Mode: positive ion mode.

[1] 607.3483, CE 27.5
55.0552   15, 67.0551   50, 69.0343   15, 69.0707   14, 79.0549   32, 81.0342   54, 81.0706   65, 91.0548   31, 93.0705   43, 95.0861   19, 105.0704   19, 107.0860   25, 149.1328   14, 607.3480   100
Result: Tentative composition C33H51O10+.
Peak assignments: m/z 55.0552 C4H7+; m/z 67.0551 C5H7+; m/z 69.0343 C4H5O+; m/z 69.0707 C5H9+; m/z 79.0549 C6H7+; m/z 81.0342 C5H5O+; m/z 81.0706 C6H9+; m/z 91.0548 C7H7+; m/z 93.0705 C7H9+; m/z 95.0861 C7H11+; m/z 105.0704 C8H9+; m/z 107.0860 C8H11+; m/z 149.1328 C11H17+; m/z 607.3480 precursor

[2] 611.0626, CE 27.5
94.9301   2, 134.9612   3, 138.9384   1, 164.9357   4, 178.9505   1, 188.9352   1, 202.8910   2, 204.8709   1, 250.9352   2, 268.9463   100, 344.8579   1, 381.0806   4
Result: Reads as inorganic or metal-containing ion.

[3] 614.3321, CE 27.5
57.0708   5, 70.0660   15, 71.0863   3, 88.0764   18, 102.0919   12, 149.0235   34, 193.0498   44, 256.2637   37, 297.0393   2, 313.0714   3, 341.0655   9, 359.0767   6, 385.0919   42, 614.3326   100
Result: Ranked ion formulas (unconfirmed): C34H48NO9+ 0.81. Assuming C34H48NO9+: assigned ions: 385.0919 C20H17O8+, 359.0767 C18H15O8+, 341.0655 C18H13O7+, 313.0714 C17H13O6+, 297.0393 C16H9O6+, 256.2637 C16H34NO+, 193.0498 C10H9O4+, 149.0235 C8H5O3+, 102.0919 C5H12NO+, 88.0764 C4H10NO+, 71.0863 C5H11+, 70.0660 C4H8N+, 57.0708 C4H9+. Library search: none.

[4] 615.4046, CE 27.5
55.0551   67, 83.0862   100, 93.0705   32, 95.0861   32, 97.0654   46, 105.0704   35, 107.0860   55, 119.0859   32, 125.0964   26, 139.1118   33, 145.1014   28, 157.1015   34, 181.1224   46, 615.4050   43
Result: Tentative composition C40H55O5+.
Peak assignments: m/z 55.0551 C4H7+; m/z 83.0862 C6H11+; m/z 93.0705 C7H9+; m/z 95.0861 C7H11+; m/z 97.0654 C6H9O+; m/z 105.0704 C8H9+; m/z 107.0860 C8H11+; m/z 119.0859 C9H11+; m/z 125.0964 C8H13O+; m/z 139.1118 C9H15O+; m/z 145.1014 C11H13+; m/z 157.1015 C12H13+; m/z 181.1224 C11H17O2+; m/z 615.4050 precursor

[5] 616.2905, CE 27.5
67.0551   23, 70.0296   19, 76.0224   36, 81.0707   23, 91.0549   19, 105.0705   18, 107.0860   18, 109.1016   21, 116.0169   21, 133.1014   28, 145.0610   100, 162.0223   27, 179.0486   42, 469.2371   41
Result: Small ions: 145.0610 C5H9N2O3+, 133.1014 C10H13+, 109.1016 C8H13+, 107.0860 C8H11+, 105.0705 C8H9+, 91.0549 C7H7+, 81.0707 C6H9+. Formula: undetermined. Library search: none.

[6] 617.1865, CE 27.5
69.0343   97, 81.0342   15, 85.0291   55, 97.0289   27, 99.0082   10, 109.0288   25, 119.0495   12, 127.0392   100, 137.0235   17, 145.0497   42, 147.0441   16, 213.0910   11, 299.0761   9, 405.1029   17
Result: Tentative composition C30H33O14+.
Peak assignments: m/z 69.0343 C4H5O+; m/z 81.0342 C5H5O+; m/z 85.0291 C4H5O2+; m/z 97.0289 C5H5O2+; m/z 99.0082 C4H3O3+; m/z 109.0288 C6H5O2+; m/z 119.0495 C8H7O+; m/z 127.0392 C6H7O3+; m/z 137.0235 C7H5O3+; m/z 145.0497 C6H9O4+; m/z 147.0441 C9H7O2+; m/z 213.0910 C14H13O2+; m/z 299.0761 C13H15O8+; m/z 405.1029 C16H21O12+

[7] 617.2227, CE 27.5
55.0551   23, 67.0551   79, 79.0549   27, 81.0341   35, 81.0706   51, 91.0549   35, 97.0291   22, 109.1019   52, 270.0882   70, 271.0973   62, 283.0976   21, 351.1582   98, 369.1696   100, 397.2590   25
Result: Tentative composition C31H37O13+.
Candidates for C31H36O13 [M+H]+, with the chance of each: COc1ccc2c(c1OC)OC1c3ccc(OC4OC(COC(=O)CC(=O)O)C(O)C(O)C4O)cc3OC3(CCCCC3)C21 (20%); not listed (80%)
Peak assignments: m/z 55.0551 C4H7+; m/z 67.0551 C5H7+; m/z 79.0549 C6H7+; m/z 81.0341 C5H5O+; m/z 81.0706 C6H9+; m/z 91.0549 C7H7+; m/z 97.0291 C5H5O2+; m/z 109.1019 C8H13+; m/z 270.0882 C16H14O4+•; m/z 271.0973 C16H15O4+; m/z 283.0976 C17H15O4+; m/z 369.1696 C22H25O5+

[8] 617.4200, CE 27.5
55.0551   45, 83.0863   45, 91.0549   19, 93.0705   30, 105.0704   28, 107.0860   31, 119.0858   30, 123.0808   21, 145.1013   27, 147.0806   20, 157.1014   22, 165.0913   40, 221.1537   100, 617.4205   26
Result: Likely formula C40H56O5 ([M+H]+, ion C40H57O5+).
Peak assignments: m/z 55.0551 C4H7+; m/z 83.0863 C6H11+; m/z 91.0549 C7H7+; m/z 93.0705 C7H9+; m/z 105.0704 C8H9+; m/z 107.0860 C8H11+; m/z 119.0858 C9H11+; m/z 123.0808 C8H11O+; m/z 145.1013 C11H13+; m/z 147.0806 C10H11O+; m/z 157.1014 C12H13+; m/z 165.0913 C10H13O2+; m/z 221.1537 C14H21O2+; m/z 617.4205 precursor

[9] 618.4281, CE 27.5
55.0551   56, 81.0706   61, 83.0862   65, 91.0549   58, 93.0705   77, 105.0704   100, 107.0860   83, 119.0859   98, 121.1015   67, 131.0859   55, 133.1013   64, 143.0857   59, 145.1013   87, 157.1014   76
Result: Small ions: 157.1014 C12H13+, 145.1013 C11H13+, 143.0857 C11H11+, 133.1013 C10H13+, 131.0859 C10H11+, 121.1015 C9H13+, 119.0859 C9H11+, 107.0860 C8H11+, 105.0704 C8H9+, 93.0705 C7H9+, 91.0549 C7H7+, 83.0862 C6H11+, 81.0706 C6H9+. Ranked ion formulas (unconfirmed): C36H61NO5P+ 0.19. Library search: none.

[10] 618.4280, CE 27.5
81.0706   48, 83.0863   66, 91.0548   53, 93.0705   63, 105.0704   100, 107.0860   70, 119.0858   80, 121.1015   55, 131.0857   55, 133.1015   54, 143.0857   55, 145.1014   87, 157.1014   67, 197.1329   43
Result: Small ions: 157.1014 C12H13+, 145.1014 C11H13+, 143.0857 C11H11+, 133.1015 C10H13+, 131.0857 C10H11+, 121.1015 C9H13+, 119.0858 C9H11+, 107.0860 C8H11+, 105.0704 C8H9+, 93.0705 C7H9+, 91.0548 C7H7+, 83.0863 C6H11+, 81.0706 C6H9+. Ranked ion formulas (unconfirmed): C36H61NO5P+ 0.19. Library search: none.

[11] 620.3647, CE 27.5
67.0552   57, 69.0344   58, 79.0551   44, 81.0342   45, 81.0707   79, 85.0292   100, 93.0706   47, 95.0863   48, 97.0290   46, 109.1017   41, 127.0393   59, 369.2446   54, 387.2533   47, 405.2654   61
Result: [M+NH4]+ of C30H50O12; a weak lead is CCC=CCC=CCC=CCCCCCCCC(=O)OCC1OC(CO)(OC2OC(CO)C(O)C(O)C2O)C(O)C1O or something close to it.
Candidates for C30H50O12 [M+NH4]+, with the chance of each: CCC=CCC=CCC=CCCCCCCCC(=O)OCC1OC(CO)(OC2OC(CO)C(O)C(O)C2O)C(O)C1O (7%); CCC=CCC=CCC=CCCCCCCCC(=O)OCC1OC(OC2(CO)OC(CO)C(O)C2O)C(O)C(O)C1O (7%); CCC=CCC=CCC=CCCCCCCCC(=O)OCC1(OC2OC(CO)C(O)C(O)C2O)OC(CO)C(O)C1O (7%); not listed (79%)
Peak assignments: m/z 67.0552 C5H7+; m/z 69.0344 C4H5O+; m/z 79.0551 C6H7+; m/z 81.0342 C5H5O+; m/z 81.0707 C6H9+; m/z 85.0292 C4H5O2+; m/z 93.0706 C7H9+; m/z 95.0863 C7H11+; m/z 97.0290 C5H5O2+; m/z 109.1017 C8H13+; m/z 127.0393 C6H7O3+

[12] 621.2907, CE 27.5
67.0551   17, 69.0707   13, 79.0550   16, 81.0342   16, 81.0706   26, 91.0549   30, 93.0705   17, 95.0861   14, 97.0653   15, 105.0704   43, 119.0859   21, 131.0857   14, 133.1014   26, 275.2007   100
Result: Tentative composition C32H45O12+.
Peak assignments: m/z 67.0551 C5H7+; m/z 69.0707 C5H9+; m/z 79.0550 C6H7+; m/z 81.0342 C5H5O+; m/z 81.0706 C6H9+; m/z 91.0549 C7H7+; m/z 93.0705 C7H9+; m/z 95.0861 C7H11+; m/z 97.0653 C6H9O+; m/z 105.0704 C8H9+; m/z 119.0859 C9H11+; m/z 131.0857 C10H11+; m/z 133.1014 C10H13+; m/z 275.2007 C18H27O2+

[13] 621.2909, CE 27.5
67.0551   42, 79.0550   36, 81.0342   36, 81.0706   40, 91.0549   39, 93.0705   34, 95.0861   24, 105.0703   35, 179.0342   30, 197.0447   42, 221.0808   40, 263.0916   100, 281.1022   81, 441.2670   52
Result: Tentative composition C32H45O12+.
Peak assignments: m/z 67.0551 C5H7+; m/z 79.0550 C6H7+; m/z 81.0342 C5H5O+; m/z 81.0706 C6H9+; m/z 91.0549 C7H7+; m/z 93.0705 C7H9+; m/z 95.0861 C7H11+; m/z 105.0703 C8H9+; m/z 179.0342 C9H7O4+; m/z 197.0447 C9H9O5+; m/z 221.0808 C12H13O4+; m/z 263.0916 C14H15O5+; m/z 281.1022 C14H17O6+

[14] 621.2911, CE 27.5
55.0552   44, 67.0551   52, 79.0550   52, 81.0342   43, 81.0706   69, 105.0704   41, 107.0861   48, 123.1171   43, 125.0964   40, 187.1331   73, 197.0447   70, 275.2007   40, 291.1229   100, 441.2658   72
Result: Tentative composition C32H45O12+.
Peak assignments: m/z 55.0552 C4H7+; m/z 67.0551 C5H7+; m/z 79.0550 C6H7+; m/z 81.0342 C5H5O+; m/z 81.0706 C6H9+; m/z 105.0704 C8H9+; m/z 107.0861 C8H11+; m/z 123.1171 C9H15+; m/z 125.0964 C8H13O+; m/z 187.1331 C10H19O3+; m/z 197.0447 C9H9O5+; m/z 275.2007 C18H27O2+; m/z 291.1229 C16H19O5+; m/z 441.2658 C27H37O5+

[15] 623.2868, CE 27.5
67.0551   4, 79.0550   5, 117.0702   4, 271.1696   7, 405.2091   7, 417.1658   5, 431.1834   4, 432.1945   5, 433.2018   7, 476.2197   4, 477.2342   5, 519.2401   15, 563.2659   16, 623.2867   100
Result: Tentative composition C36H39N4O6+.
Peak assignments: m/z 67.0551 C5H7+; m/z 79.0550 C6H7+; m/z 117.0702 C9H9+; m/z 271.1696 C18H23O2+; m/z 405.2091 C27H25N4+; m/z 417.1658 C33H21+; m/z 431.1834 C25H25N3O4+•; m/z 476.2197 C27H30N3O5+; m/z 477.2342 C35H29N2+; m/z 519.2401 C32H31N4O3+; m/z 563.2659 C34H35N4O4+ loss of C2H4O2; m/z 623.2867 precursor

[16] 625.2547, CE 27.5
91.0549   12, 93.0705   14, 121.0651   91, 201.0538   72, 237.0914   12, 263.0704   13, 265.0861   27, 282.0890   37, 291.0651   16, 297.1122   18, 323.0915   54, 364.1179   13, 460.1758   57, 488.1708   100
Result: [M+H]+ of C36H36N2O8; a weak lead is Cannabisin D, COc1cc(C2c3cc(O)c(OC)cc3C=C(C(=O)NCCc3ccc(O)cc3)C2C(=O)NCCc2ccc(O)cc2)ccc1O or something close to it.
Candidates for C36H36N2O8 [M+H]+, with the chance of each: Cannabisin D, COc1cc(C2c3cc(O)c(OC)cc3C=C(C(=O)NCCc3ccc(O)cc3)C2C(=O)NCCc2ccc(O)cc2)ccc1O (32%); COc1cc(C2c3cc(O)c(OC)cc3C(=CC(=O)NCCc3ccc(O)cc3)C2C(=O)NCCc2ccc(O)cc2)ccc1O (8%); Grossamide or its isomer, COc1cc(C2Oc3c(OC)cc(C=CC(=O)NCCc4ccc(O)cc4)cc3C2C(=O)NCCc2ccc(O)cc2)ccc1O (6%); Heliotropamide, COc1cc(C=C2C(=O)N(CCc3ccc(O)cc3)C(c3ccc(O)c(OC)c3)C2C(=O)NCCc2ccc(O)cc2)ccc1O (3%); COc1cc(C=C(C(=O)NCCc2ccc(O)cc2)C(=Cc2ccc(O)c(OC)c2)C(=O)NCCc2ccc(O)cc2)ccc1O (3%); not listed (48%)
Peak assignments: m/z 91.0549 C7H7+; m/z 93.0705 C7H9+; m/z 121.0651 C8H9O+; m/z 237.0914 C16H13O2+; m/z 263.0704 C17H11O3+; m/z 265.0861 C17H13O3+; m/z 282.0890 C17H14O4+•; m/z 291.0651 C18H11O4+; m/z 297.1122 C18H17O4+; m/z 323.0915 C19H15O5+; m/z 364.1179 C21H18NO5+; m/z 460.1758 C27H26NO6+; m/z 488.1708 C28H26NO7+

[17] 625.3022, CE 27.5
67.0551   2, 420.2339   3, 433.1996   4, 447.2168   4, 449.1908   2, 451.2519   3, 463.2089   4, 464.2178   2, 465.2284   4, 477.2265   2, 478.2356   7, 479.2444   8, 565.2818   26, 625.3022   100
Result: Mass differences fit C2H4O2 to 565.2818, C6H10O4 to 479.2444. Formula: undetermined. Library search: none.

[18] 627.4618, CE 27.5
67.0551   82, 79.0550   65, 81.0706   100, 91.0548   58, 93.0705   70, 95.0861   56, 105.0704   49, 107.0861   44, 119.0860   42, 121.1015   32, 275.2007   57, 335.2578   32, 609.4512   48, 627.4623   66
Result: Tentative composition C39H63O6+.
Peak assignments: m/z 67.0551 C5H7+; m/z 79.0550 C6H7+; m/z 81.0706 C6H9+; m/z 91.0548 C7H7+; m/z 93.0705 C7H9+; m/z 95.0861 C7H11+; m/z 105.0704 C8H9+; m/z 107.0861 C8H11+; m/z 119.0860 C9H11+; m/z 121.1015 C9H13+; m/z 275.2007 C18H27O2+; m/z 335.2578 C21H35O3+; m/z 609.4512 C39H61O5+ loss of H2O; m/z 627.4623 precursor

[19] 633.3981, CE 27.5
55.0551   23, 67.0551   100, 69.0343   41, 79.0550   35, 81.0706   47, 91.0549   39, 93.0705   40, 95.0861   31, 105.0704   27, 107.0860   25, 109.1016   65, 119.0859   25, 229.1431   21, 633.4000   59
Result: Small ions: 119.0859 C9H11+, 109.1016 C8H13+, 107.0860 C8H11+, 105.0704 C8H9+, 95.0861 C7H11+, 93.0705 C7H9+, 91.0549 C7H7+, 81.0706 C6H9+, 79.0550 C6H7+, 69.0343 C4H5O+. Formula: undetermined. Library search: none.

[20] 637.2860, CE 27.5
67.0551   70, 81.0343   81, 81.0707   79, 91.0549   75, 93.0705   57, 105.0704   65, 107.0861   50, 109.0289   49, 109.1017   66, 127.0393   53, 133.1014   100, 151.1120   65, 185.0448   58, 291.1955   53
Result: Tentative composition C32H45O13+.
Peak assignments: m/z 67.0551 C5H7+; m/z 81.0343 C5H5O+; m/z 81.0707 C6H9+; m/z 91.0549 C7H7+; m/z 93.0705 C7H9+; m/z 105.0704 C8H9+; m/z 107.0861 C8H11+; m/z 109.0289 C6H5O2+; m/z 109.1017 C8H13+; m/z 127.0393 C6H7O3+; m/z 133.1014 C10H13+; m/z 151.1120 C10H15O+; m/z 185.0448 C8H9O5+; m/z 291.1955 C18H27O3+

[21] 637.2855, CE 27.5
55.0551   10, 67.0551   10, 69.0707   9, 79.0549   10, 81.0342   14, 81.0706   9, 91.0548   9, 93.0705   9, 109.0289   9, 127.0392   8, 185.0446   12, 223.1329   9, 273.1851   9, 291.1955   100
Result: Ranked ion formulas (unconfirmed): C32H45O13+ 0.54. If right, neutral C32H44O13, [M+H]+. Assuming C32H45O13+: fragment formulas: 291.1955 C18H27O3+, 273.1851 C18H25O2+, 223.1329 C13H19O3+, 185.0446 C8H9O5+, 127.0392 C6H7O3+, 109.0289 C6H5O2+, 93.0705 C7H9+, 91.0548 C7H7+, 81.0706 C6H9+, 81.0342 C5H5O+, 79.0549 C6H7+, 69.0707 C5H9+, 67.0551 C5H7+, 55.0551 C4H7+. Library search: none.

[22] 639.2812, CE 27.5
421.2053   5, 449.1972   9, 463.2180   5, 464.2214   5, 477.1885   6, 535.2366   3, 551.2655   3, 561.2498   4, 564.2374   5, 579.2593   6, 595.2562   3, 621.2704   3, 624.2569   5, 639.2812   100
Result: Likely formula C36H38N4O7 ([M+H]+, ion C36H39N4O7+). Class: Tetrapyrroles and derivatives.
Peak assignments: m/z 421.2053 C29H27NO2+•; m/z 477.1885 C26H27N3O6+•; m/z 551.2655 C33H35N4O4+ loss of C3H4O3; m/z 561.2498 C34H33N4O4+ loss of C2H6O3; m/z 579.2593 C34H35N4O5+ loss of C2H4O2; m/z 595.2562 C34H35N4O6+ loss of C2H4O; m/z 621.2704 C36H37N4O6+ loss of H2O; m/z 624.2569 C35H36N4O7+•; m/z 639.2812 precursor

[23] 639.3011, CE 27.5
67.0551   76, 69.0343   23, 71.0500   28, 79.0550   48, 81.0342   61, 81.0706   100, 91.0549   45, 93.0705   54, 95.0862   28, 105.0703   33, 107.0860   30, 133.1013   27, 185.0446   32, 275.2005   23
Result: Small ions: 133.1013 C10H13+, 107.0860 C8H11+, 105.0703 C8H9+, 95.0862 C7H11+, 93.0705 C7H9+, 91.0549 C7H7+, 81.0706 C6H9+, 81.0342 C5H5O+, 79.0550 C6H7+, 69.0343 C4H5O+. Formula: undetermined. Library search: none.

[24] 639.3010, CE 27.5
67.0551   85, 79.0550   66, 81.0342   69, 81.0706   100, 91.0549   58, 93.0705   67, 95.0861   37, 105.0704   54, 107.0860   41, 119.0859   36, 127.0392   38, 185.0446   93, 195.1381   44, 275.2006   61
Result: Small ions: 127.0392 C6H7O3+, 119.0859 C9H11+, 107.0860 C8H11+, 105.0704 C8H9+, 95.0861 C7H11+, 93.0705 C7H9+, 91.0549 C7H7+, 81.0706 C6H9+, 81.0342 C5H5O+, 79.0550 C6H7+. Formula: undetermined. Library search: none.

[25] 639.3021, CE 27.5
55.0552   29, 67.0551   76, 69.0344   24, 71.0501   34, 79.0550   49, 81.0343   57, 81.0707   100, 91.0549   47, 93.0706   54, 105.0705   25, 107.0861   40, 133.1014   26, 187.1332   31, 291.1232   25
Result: Small ions: 133.1014 C10H13+, 107.0861 C8H11+, 105.0705 C8H9+, 93.0706 C7H9+, 91.0549 C7H7+, 81.0707 C6H9+, 81.0343 C5H5O+, 79.0550 C6H7+. Formula: undetermined. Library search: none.

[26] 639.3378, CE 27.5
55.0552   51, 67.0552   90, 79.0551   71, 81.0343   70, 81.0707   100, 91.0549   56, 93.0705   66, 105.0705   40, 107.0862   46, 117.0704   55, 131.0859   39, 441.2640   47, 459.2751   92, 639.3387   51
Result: Mass differences fit C6H12O6 to 459.2751. Small ions: 131.0859 C10H11+, 117.0704 C9H9+, 107.0862 C8H11+, 105.0705 C8H9+, 93.0705 C7H9+, 91.0549 C7H7+, 81.0707 C6H9+, 81.0343 C5H5O+, 79.0551 C6H7+. Formula: undetermined. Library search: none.

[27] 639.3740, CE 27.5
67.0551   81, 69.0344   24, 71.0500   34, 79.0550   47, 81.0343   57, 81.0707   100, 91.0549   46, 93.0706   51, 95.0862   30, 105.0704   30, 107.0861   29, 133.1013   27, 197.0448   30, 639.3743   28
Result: Small ions: 133.1013 C10H13+, 107.0861 C8H11+, 105.0704 C8H9+, 95.0862 C7H11+, 93.0706 C7H9+, 91.0549 C7H7+, 81.0707 C6H9+, 81.0343 C5H5O+, 79.0550 C6H7+. Formula: undetermined. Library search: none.

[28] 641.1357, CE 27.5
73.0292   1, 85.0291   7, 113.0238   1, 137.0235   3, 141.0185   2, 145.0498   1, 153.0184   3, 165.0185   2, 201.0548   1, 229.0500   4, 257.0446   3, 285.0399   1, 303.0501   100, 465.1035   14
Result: [M+H]+ of C27H28O18; a weak lead is Nelumboside, O=C(O)C1OC(Oc2c(-c3ccc(O)c(O)c3)oc3cc(O)cc(O)c3c2=O)C(O)C(O)C1OC1OC(CO)C(O)C(O)C1O or something close to it.
Peak assignments: m/z 85.0291 C4H5O2+; m/z 303.0501 C15H11O7+; m/z 465.1035 C21H21O12+

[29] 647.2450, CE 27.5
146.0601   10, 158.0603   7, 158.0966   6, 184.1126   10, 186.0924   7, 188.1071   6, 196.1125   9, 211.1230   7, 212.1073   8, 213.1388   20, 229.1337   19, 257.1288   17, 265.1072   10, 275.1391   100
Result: Small ions: 158.0966 C11H12N+. Ranked ion formulas (unconfirmed): C31H39N2O13+ 0.29. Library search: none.

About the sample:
Species named by the depositors: Pleuropterus multiflorus
Acquired on: Q Exactive
Project: Reference metabolome of Pleuropterus multiflorus, several tissues, redundant spectra removed
